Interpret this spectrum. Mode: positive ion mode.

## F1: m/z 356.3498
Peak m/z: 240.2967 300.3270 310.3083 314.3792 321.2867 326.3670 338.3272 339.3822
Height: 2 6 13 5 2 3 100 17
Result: Ion formula probably C22H46NO2+. RT 33.7 min.

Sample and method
Organism or sample type: Homo sapiens
Mass spectrometer: LTQ Orbitrap Velos
Preparation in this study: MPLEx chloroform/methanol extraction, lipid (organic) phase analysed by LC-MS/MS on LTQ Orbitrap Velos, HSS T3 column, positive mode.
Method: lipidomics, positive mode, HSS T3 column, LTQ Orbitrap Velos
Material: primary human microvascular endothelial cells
Time: 24 h
Extract: MPLEx chloroform phase (lipids)
Treatment: icMERS-CoV infection
Project: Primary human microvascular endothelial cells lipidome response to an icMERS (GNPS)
